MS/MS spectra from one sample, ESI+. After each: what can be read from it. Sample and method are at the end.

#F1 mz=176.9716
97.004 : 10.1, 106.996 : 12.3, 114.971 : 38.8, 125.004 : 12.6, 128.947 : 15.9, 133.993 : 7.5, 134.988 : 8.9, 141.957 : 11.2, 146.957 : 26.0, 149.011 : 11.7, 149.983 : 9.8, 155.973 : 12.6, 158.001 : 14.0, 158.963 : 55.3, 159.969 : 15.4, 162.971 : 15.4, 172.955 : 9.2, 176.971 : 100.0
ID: Likely formula CH6O6P2 ([M+H]+, ion CH7O6P2+). It comes off at 14.9 min.

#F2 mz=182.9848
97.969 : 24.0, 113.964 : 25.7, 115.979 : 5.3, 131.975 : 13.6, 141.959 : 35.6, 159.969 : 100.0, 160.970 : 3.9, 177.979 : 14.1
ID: Likely inorganic or metal-containing ion. It comes off at 14.8 min.

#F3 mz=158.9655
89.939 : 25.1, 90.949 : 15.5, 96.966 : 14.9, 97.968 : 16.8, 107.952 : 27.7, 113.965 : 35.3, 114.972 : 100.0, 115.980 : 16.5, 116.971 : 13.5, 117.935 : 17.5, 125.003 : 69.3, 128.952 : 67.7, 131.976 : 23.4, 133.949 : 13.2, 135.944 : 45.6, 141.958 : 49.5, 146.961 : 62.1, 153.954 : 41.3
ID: Likely inorganic or metal-containing ion. It comes off at 15.0 min.

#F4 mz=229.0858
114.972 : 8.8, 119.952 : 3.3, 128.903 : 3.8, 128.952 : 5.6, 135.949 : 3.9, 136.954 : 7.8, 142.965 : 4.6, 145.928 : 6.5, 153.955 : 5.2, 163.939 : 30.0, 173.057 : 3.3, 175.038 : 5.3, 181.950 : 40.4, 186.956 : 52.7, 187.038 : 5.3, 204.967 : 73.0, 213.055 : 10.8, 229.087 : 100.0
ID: Likely formula C14H12O3 ([M+H]+, ion C14H13O3+). Some main peaks are unassigned, so the spectrum may be mixed. It comes off at 14.9 min.

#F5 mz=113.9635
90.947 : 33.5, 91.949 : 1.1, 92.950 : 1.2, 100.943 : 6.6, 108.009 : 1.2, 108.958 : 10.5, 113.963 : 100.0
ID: Likely inorganic or metal-containing ion. It comes off at 14.8 min.

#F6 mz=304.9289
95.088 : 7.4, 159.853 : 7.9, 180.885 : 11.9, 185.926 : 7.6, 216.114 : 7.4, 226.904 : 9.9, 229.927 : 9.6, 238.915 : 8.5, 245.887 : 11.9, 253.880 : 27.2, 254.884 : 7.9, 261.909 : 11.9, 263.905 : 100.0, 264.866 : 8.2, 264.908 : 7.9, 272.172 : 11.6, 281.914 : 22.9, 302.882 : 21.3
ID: Likely inorganic or metal-containing ion. This scan alone may not settle the call. It comes off at 15.0 min.

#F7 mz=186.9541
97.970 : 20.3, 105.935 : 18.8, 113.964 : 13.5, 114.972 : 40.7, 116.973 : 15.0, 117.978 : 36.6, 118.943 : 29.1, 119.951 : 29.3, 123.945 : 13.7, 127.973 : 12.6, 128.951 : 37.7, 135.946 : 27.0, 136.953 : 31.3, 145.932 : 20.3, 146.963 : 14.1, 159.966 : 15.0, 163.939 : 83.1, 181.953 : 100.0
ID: Likely inorganic or metal-containing ion. It comes off at 15.0 min.

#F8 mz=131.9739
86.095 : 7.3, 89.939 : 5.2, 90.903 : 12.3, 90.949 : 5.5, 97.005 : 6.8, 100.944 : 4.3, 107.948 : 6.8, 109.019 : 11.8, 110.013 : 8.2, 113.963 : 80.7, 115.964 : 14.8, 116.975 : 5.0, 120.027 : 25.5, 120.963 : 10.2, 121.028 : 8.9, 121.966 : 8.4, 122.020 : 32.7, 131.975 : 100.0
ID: Probably not a sample metabolite as such: iron adduct ion, FeC2H6NO2+. This scan alone may not settle the call. It comes off at 14.8 min.

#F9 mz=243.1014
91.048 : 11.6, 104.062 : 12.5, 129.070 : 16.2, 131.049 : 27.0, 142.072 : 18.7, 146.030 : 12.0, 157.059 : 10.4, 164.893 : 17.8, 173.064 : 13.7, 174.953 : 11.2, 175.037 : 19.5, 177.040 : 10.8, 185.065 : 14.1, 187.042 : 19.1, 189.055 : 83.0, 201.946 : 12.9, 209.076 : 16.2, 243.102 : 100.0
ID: The ion is C15H15O3+. It comes off at 15.0 min.

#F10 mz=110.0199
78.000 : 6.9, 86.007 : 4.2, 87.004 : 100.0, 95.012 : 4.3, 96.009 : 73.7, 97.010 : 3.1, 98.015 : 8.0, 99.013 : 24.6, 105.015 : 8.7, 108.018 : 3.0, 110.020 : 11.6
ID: Probably not a sample metabolite as such: magnesium adduct ion, MgC2H7O2Na+. This scan alone may not settle the call. It comes off at 14.8 min.

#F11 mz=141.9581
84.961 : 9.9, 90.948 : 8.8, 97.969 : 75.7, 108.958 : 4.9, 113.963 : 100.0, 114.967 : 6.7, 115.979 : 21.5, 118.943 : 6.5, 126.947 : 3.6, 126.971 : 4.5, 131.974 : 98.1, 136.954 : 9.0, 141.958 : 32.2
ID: Likely inorganic or metal-containing ion. It comes off at 14.8 min.

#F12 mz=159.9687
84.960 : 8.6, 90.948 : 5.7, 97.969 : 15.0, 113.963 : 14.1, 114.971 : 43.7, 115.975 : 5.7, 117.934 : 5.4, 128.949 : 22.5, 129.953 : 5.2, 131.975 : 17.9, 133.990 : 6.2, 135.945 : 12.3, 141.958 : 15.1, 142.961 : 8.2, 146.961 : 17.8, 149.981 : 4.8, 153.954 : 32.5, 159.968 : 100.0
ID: Likely inorganic or metal-containing ion. It comes off at 14.8 min.

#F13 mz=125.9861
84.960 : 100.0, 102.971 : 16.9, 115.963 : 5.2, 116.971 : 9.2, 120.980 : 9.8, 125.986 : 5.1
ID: Probably not a sample metabolite as such: calcium adduct ion, CaC3H4NO2+. It comes off at 14.7 min.

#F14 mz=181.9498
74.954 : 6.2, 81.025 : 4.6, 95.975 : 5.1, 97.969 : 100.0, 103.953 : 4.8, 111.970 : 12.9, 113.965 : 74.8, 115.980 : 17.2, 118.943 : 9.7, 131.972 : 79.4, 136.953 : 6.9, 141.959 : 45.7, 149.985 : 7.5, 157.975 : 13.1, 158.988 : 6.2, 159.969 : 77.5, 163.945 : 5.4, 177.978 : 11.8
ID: Likely inorganic or metal-containing ion. It comes off at 15.0 min.

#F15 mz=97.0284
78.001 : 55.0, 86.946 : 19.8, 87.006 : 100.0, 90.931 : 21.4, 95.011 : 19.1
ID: Ion formula probably C5H5O2+. This scan alone may not settle the call. Some main peaks are unassigned, so the spectrum may be mixed. It comes off at 14.7 min.

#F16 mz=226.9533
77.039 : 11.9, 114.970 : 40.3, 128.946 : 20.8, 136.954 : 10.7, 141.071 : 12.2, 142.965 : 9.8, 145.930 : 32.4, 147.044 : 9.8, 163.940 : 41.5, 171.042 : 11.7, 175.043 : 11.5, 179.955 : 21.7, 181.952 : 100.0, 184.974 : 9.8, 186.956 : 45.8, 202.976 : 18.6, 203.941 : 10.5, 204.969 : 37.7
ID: No formula scored well. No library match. It comes off at 15.0 min.

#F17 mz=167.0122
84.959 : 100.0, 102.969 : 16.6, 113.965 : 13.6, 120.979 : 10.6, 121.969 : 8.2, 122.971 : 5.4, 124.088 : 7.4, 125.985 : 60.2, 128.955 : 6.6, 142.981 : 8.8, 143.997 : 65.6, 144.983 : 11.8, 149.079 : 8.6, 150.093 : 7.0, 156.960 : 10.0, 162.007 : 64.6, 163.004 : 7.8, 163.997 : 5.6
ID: Probably not a sample metabolite as such: calcium adduct ion, CaC5H7N2O2+. This scan alone may not settle the call. It comes off at 14.9 min.

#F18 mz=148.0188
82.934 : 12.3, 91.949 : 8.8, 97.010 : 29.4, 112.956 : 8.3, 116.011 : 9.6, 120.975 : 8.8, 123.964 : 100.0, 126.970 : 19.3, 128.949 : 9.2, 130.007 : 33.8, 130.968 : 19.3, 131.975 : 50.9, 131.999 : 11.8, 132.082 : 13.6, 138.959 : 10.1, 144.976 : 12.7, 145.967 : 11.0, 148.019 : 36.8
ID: Likely inorganic or metal-containing ion. This scan alone may not settle the call. It comes off at 14.9 min.

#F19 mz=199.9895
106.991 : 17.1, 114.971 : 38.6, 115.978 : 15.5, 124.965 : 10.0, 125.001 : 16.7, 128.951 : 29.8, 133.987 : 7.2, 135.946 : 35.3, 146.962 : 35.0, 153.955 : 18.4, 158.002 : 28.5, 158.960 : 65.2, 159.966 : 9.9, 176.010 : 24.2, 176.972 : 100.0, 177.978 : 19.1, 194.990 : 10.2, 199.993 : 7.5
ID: Likely inorganic or metal-containing ion. It comes off at 14.9 min.

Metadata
Organism: Citrus sinensis
Instrument: maXis 4G
Preparation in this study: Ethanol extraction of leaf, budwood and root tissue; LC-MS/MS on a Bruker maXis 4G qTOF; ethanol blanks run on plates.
Sample metadata: strain: Parson Brown scion; setting: orchard grove; material: Leaf; extract: ethanol; health: Survivor; disease rating: 1.5; genotype: rootstock Sour Orange
Dataset: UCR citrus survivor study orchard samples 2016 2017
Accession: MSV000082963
